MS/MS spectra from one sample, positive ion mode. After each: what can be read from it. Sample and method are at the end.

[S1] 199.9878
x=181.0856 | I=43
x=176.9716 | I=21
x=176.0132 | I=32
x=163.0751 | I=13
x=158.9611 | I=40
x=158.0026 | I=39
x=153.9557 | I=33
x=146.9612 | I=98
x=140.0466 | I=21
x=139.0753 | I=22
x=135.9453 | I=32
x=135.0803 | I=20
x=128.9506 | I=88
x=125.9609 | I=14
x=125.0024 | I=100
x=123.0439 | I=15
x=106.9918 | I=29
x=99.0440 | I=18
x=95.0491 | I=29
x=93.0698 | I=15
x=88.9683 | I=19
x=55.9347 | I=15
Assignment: Probably not a sample metabolite as such: iron adduct ion, FeC5H8N2O3+. Eluted at 0.6 min.

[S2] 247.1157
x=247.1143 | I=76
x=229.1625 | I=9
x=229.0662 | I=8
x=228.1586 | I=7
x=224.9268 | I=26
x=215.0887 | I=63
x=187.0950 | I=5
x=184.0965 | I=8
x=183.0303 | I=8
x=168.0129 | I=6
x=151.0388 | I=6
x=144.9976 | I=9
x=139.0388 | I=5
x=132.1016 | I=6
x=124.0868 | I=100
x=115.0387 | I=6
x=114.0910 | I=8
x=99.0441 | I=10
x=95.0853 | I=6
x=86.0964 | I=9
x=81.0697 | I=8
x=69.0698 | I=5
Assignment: Neutral losses: CH4O to 215.0887. By mass alone: 124.0868 C6H10N3+, 115.0387 C5H7O3+, 114.0910 C6H12NO+, 99.0441 C5H7O2+, 95.0853 C7H11+, 86.0964 C5H12N+, 81.0697 C6H9+, 69.0698 C5H9+. No formula scored well. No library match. Eluted at 0.6 min.

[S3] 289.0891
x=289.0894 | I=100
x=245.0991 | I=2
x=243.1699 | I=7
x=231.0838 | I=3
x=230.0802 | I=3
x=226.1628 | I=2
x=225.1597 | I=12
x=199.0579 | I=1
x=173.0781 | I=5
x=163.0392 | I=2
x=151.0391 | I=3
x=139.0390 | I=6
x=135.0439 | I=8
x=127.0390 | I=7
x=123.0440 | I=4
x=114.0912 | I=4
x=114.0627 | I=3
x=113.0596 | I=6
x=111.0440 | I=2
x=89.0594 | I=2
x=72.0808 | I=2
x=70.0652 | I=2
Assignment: Neutral losses: CO2 to 245.0991. By mass alone: 139.0390 C7H7O3+, 127.0390 C6H7O3+, 123.0440 C7H7O2+, 114.0912 C6H12NO+, 113.0596 C6H9O2+, 111.0440 C6H7O2+, 89.0594 C4H9O2+, 72.0808 C4H10N+, 70.0652 C4H8N+. No formula scored well. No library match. Eluted at 0.5 min.

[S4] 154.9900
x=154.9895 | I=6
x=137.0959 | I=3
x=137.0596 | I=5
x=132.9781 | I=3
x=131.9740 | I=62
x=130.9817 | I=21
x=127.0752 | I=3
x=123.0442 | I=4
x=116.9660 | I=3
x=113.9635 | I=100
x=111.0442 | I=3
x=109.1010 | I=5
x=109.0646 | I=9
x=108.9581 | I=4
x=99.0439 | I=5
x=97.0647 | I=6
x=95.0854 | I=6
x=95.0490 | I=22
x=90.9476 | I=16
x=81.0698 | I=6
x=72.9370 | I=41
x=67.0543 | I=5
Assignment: Probably not a sample metabolite as such: iron adduct ion, FeC4H7N2O+. Eluted at 0.6 min.

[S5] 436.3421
x=304.1423 | I=6
x=243.1020 | I=7
x=211.0536 | I=6
x=210.0610 | I=6
x=167.0339 | I=11 | ann=C8H7O4+
x=164.9207 | I=6
x=150.0266 | I=6
x=149.0232 | I=100 | ann=C8H5O3+
x=123.0436 | I=11 | ann=C7H7O2+
x=89.0594 | I=10
x=71.0854 | I=9 | ann=C5H11+
x=57.0702 | I=9 | ann=C4H9+
Assignment: Likely formula C26H42O4 ([M+NH4]+, ion C26H46NO4+). Likely class: Benzene and substituted derivatives. Eluted at 0.6 min.
Candidates for C26H42O4 [M+NH4]+, with the chance of each: Dinonyl phthalate, CCCCCCCCCOC(=O)c1ccccc1C(=O)OCCCCCCCCC, p=0.11 | Octyl decyl phthalate, CCCCCCCCCCOC(=O)c1ccccc1C(=O)OCCCCCCCC, p=0.05 | 1-O-heptyl 2-O-undecyl benzene-1,2-dicarboxylate, CCCCCCCCCCCOC(=O)c1ccccc1C(=O)OCCCCCCC, p=0.04 | bis(2-ethylheptyl) benzene-1,2-dicarboxylate, CCCCCC(CC)COC(=O)c1ccccc1C(=O)OCC(CC)CCCCC, p=0.03 | not listed, p=0.77

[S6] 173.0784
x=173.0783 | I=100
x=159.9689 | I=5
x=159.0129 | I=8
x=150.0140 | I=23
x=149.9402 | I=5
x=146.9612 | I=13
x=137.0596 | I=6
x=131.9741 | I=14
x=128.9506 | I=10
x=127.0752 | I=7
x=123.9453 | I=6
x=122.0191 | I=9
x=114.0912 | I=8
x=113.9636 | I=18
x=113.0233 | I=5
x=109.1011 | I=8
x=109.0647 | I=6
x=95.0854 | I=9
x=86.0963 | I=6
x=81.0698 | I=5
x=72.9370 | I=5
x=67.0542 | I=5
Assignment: By mass alone: 113.0233 C5H5O3+. No formula scored well. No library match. Eluted at 0.4 min.

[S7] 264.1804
x=229.1073 | I=66
x=218.0657 | I=87
x=211.0968 | I=73
x=205.1224 | I=30
x=205.0862 | I=50
x=183.1015 | I=67 | ann=C10H15O3+
x=169.0861 | I=58 | ann=C9H13O3+
x=167.0696 | I=44
x=165.0908 | I=66 | ann=C10H13O2+
x=151.0751 | I=62 | ann=C9H11O2+
x=134.0448 | I=54
x=123.0806 | I=50 | ann=C8H11O+
x=111.0802 | I=49 | ann=C7H11O+
x=109.0648 | I=92 | ann=C7H9O+
x=99.0441 | I=92 | ann=C5H7O2+
x=97.0287 | I=48 | ann=C5H5O2+
x=95.0855 | I=53 | ann=C7H11+
x=95.0492 | I=50 | ann=C6H7O+
x=87.0440 | I=100 | ann=C4H7O2+
x=85.0649 | I=31 | ann=C5H9O+
x=81.0699 | I=61 | ann=C6H9+
x=73.0287 | I=30 | ann=C3H5O2+
Assignment: Composition C12H26NO5+; not identified further. A better scan would help confirm this. Eluted at 0.6 min.

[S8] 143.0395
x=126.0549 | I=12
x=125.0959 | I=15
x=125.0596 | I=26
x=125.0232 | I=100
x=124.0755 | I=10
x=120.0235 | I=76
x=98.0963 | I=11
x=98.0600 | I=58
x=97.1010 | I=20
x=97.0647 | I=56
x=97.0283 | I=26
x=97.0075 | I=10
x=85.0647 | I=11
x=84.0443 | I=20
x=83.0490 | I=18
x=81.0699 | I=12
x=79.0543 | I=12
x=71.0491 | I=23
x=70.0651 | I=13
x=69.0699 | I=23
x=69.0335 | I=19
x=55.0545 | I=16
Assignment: By mass alone: 98.0600 C5H8NO+, 97.0647 C6H9O+, 84.0443 C4H6NO+, 83.0490 C5H7O+, 81.0699 C6H9+, 79.0543 C6H7+, 71.0491 C4H7O+, 70.0651 C4H8N+, 69.0699 C5H9+, 69.0335 C4H5O+. No formula scored well. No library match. Eluted at 0.4 min.

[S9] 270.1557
x=253.1276 | I=45
x=235.1165 | I=22
x=207.1222 | I=30
x=201.0432 | I=23
x=175.0963 | I=37
x=133.0857 | I=66
x=131.0699 | I=28 | ann=C6H11O3+
x=121.1009 | I=18
x=121.0856 | I=19 | ann=C5H13O3+
x=109.1011 | I=19 | ann=C8H13+
x=109.0646 | I=17 | ann=C7H9O+
x=107.0853 | I=18 | ann=C8H11+
x=103.0388 | I=98 | ann=C4H7O3+
x=101.0596 | I=20 | ann=C5H9O2+
x=99.0438 | I=17 | ann=C5H7O2+
x=95.0854 | I=35 | ann=C7H11+
x=89.0596 | I=100
x=87.0440 | I=39 | ann=C4H7O2+
x=83.0854 | I=20 | ann=C6H11+
x=81.0699 | I=24 | ann=C6H9+
x=69.0698 | I=21 | ann=C5H9+
x=57.0700 | I=17 | ann=C4H9+
Assignment: Ion formula probably C11H20N5O3+. A better scan would help confirm this. Eluted at 0.6 min.

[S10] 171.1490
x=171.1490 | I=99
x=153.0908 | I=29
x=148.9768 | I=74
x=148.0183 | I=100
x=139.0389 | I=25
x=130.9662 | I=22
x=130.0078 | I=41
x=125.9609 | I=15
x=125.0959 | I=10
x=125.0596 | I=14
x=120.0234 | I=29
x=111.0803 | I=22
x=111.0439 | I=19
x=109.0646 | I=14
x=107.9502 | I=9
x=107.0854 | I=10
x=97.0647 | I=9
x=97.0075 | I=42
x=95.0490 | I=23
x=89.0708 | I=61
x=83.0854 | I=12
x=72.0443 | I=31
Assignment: Ion formula probably C9H19N2O+. A better scan would help confirm this. Some main peaks are unassigned, so the spectrum may be mixed. Eluted at 0.6 min.

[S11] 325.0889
x=325.0895 | I=83 | ann=precursor
x=302.9038 | I=1
x=289.1175 | I=2
x=284.0209 | I=5
x=265.1524 | I=1
x=261.0414 | I=2
x=261.0056 | I=6
x=242.9938 | I=2
x=217.0158 | I=1
x=194.0920 | I=14
x=193.0795 | I=12
x=192.0765 | I=100
x=184.0728 | I=2
x=176.0819 | I=4
x=152.0571 | I=1
x=150.0662 | I=3
x=123.0808 | I=2
x=109.0647 | I=2
x=99.0442 | I=2
x=87.0441 | I=5 | ann=C4H7O2+
x=85.0283 | I=1
x=73.0282 | I=1
Assignment: Tentatively Methoxybenzenediol + O-Hex, COc1cc(O)ccc1OC1OC(CO)C(O)C(O)C1O or a related isomer (C13H18O8, [M+Na]+). Eluted at 0.6 min.
Candidates for C13H18O8 [M+Na]+, with the chance of each: salirepin, OCc1cc(O)ccc1OC1OC(CO)C(O)C(O)C1O, p=0.11 | Methoxybenzenediol + O-Hex, COc1cc(O)ccc1OC1OC(CO)C(O)C(O)C1O, p=0.10 | Tachioside, COc1cc(OC2OC(CO)C(O)C(O)C2O)ccc1O, p=0.05 | COc1cc(O)cc(OC2OC(CO)C(O)C(O)C2O)c1, p=0.04 | not listed, p=0.70

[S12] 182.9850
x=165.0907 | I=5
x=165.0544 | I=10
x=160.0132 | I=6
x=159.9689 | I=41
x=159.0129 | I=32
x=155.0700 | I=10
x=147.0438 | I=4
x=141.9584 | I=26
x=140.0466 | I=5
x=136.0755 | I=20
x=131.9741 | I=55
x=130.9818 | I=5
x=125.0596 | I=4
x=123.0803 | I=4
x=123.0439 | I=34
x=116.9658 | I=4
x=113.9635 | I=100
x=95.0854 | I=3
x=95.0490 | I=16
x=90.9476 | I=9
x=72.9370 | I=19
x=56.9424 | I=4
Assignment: Probably not a sample metabolite as such: iron adduct ion, FeC5H7N2O2+. Eluted at 0.4 min.

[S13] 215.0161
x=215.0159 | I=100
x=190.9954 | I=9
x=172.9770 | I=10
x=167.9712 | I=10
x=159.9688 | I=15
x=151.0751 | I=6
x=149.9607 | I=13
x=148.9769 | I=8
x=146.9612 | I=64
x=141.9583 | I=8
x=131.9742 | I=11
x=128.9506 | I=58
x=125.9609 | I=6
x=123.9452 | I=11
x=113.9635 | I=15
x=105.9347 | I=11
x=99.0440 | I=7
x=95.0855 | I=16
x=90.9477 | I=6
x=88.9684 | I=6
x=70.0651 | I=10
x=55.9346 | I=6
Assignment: Likely inorganic or metal-containing ion. Eluted at 0.4 min.

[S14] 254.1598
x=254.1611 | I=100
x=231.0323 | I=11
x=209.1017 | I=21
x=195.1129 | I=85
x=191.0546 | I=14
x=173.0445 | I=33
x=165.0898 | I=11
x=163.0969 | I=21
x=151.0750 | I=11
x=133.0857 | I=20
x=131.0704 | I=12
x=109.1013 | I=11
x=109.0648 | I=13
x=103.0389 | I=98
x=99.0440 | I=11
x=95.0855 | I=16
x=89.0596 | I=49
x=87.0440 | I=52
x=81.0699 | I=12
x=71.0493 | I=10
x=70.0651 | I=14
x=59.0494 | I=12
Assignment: Neutral losses: C2H7N to 209.1017, C3H9NO2 to 163.0969. By mass alone: 133.0857 C6H13O3+, 89.0596 C4H9O2+, 59.0494 C3H7O+. No formula scored well. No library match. Eluted at 0.5 min.

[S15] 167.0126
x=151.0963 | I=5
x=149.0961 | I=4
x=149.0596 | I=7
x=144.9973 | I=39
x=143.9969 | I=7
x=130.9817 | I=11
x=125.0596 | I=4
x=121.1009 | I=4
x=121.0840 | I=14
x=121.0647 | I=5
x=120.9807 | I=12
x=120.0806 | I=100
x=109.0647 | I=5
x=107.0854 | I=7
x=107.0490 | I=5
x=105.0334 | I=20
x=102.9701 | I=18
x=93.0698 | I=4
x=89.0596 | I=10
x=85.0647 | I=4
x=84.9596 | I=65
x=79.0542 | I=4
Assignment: Likely inorganic or metal-containing ion. A better scan would help confirm this. Eluted at 0.4 min.

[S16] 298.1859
x=285.0080 | I=10
x=253.1279 | I=56 | ann=C10H21O7+
x=241.0187 | I=11
x=235.1165 | I=12 | ann=C10H19O6+
x=223.0073 | I=12
x=207.1221 | I=26 | ann=C9H19O5+
x=196.9924 | I=16
x=166.0722 | I=100
x=152.0567 | I=38
x=133.0858 | I=29 | ann=C6H13O3+
x=131.0699 | I=9 | ann=C6H11O3+
x=121.0856 | I=13 | ann=C5H13O3+
x=107.0489 | I=9 | ann=C7H7O+
x=103.0389 | I=45 | ann=C4H7O3+
x=101.0598 | I=9 | ann=C5H9O2+
x=99.0439 | I=10 | ann=C5H7O2+
x=95.0855 | I=10 | ann=C7H11+
x=89.0597 | I=24 | ann=C4H9O2+
x=87.0441 | I=29 | ann=C4H7O2+
x=70.0652 | I=11
x=59.0494 | I=10 | ann=C3H7O+
x=57.0702 | I=13 | ann=C4H9+
Assignment: Likely formula C12H24O7 ([M+NH4]+, ion C12H28NO7+). A better scan would help confirm this. Eluted at 0.5 min.
Candidates for C12H24O7 [M+NH4]+, with the chance of each: CCOC(=O)COCCOCCOCCOCCO, p=0.43 | not listed, p=0.57

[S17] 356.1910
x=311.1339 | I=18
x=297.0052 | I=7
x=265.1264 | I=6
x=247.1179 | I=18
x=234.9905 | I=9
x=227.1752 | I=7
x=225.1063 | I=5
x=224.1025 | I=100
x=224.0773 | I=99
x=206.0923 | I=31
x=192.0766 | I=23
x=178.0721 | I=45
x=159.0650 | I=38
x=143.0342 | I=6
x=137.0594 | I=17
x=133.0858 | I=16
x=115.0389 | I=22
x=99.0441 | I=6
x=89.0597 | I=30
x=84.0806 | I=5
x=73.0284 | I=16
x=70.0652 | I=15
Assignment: Ion formula probably C14H30NO9+. A better scan would help confirm this. Eluted at 0.5 min.

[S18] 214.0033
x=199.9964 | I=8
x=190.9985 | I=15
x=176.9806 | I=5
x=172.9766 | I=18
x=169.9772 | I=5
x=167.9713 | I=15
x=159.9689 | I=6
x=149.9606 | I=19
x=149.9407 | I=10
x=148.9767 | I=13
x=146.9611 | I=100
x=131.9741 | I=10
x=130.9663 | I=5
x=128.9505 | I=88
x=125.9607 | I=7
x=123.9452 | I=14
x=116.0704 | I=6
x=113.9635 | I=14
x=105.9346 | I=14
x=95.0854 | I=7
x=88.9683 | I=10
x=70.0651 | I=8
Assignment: Likely inorganic or metal-containing ion. Eluted at 0.4 min.

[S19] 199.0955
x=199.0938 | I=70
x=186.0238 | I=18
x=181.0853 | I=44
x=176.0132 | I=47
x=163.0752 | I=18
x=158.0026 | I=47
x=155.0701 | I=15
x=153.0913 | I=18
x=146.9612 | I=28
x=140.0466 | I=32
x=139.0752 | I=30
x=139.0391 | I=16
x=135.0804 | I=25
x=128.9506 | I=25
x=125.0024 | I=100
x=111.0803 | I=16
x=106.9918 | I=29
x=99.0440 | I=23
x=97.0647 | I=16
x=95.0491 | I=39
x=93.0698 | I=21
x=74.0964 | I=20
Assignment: Neutral losses: H2O to 181.0853, 2 H2O to 163.0752, C2H4O2 to 139.0752, CH2O2 + H2O to 135.0804. By mass alone: 155.0701 C8H11O3+, 153.0913 C9H13O2+, 139.0752 C8H11O2+, 139.0391 C7H7O3+, 135.0804 C9H11O+, 111.0803 C7H11O+, 99.0440 C5H7O2+, 97.0647 C6H9O+, 95.0491 C6H7O+, 93.0698 C7H9+. No formula scored well. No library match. Eluted at 0.4 min.

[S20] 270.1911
x=253.1279 | I=36
x=235.1163 | I=22
x=225.1327 | I=31 | ann=C9H21O6+
x=207.1219 | I=35 | ann=C9H19O5+
x=175.0964 | I=38 | ann=C8H15O4+
x=133.0858 | I=72 | ann=C6H13O3+
x=131.0701 | I=19 | ann=C6H11O3+
x=121.0861 | I=36 | ann=C5H13O3+
x=111.0803 | I=15 | ann=C7H11O+
x=109.1011 | I=15 | ann=C8H13+
x=103.0388 | I=100 | ann=C4H7O3+
x=101.0595 | I=24 | ann=C5H9O2+
x=99.0439 | I=21 | ann=C5H7O2+
x=95.0854 | I=28 | ann=C7H11+
x=95.0491 | I=18 | ann=C6H7O+
x=93.0699 | I=16 | ann=C7H9+
x=89.0596 | I=99 | ann=C4H9O2+
x=87.0440 | I=45 | ann=C4H7O2+
x=83.0856 | I=16 | ann=C6H11+
x=81.0699 | I=18 | ann=C6H9+
x=70.0652 | I=28
x=69.0699 | I=18 | ann=C5H9+
Assignment: Ion formula probably C11H28NO6+. This ion alone may not settle the call. Eluted at 0.5 min.

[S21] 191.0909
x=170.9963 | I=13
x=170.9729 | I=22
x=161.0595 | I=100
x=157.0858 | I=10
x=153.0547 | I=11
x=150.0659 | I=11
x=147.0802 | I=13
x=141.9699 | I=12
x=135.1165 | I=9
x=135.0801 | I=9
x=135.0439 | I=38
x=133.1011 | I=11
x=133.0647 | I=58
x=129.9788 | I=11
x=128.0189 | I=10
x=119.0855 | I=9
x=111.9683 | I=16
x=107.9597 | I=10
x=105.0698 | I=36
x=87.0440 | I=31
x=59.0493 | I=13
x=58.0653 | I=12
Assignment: Composition C8H15O5+; not identified further. A better scan would help confirm this. Some main peaks are unassigned, so the spectrum may be mixed. Eluted at 0.6 min.

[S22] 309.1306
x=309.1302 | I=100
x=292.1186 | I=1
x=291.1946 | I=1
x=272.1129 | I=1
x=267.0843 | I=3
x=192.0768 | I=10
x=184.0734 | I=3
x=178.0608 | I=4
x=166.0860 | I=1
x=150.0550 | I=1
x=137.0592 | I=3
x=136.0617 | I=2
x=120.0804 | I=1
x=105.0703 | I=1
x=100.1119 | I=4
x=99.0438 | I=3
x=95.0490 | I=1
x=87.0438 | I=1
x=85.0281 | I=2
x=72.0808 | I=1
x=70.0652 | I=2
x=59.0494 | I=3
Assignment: Neutral losses: C3H6 to 267.0843. By mass alone: 136.0617 C5H6N5+, 120.0804 C8H10N+, 105.0703 C8H9+, 100.1119 C6H14N+, 99.0438 C5H7O2+, 95.0490 C6H7O+, 87.0438 C4H7O2+, 85.0281 C4H5O2+, 72.0808 C4H10N+, 70.0652 C4H8N+, 59.0494 C3H7O+. Formula candidates: C12H17N6O4+, score 0.24. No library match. Eluted at 0.5 min.

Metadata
Source given for the study: built environment
Instrument: Q Exactive
Extract: 50% ethanol
Surface location: floor_addIfOfficeOrLab
Setting: office building
Material: linoleum surface swab
Method: C18 positive ESI Q Exactive Plus
Title: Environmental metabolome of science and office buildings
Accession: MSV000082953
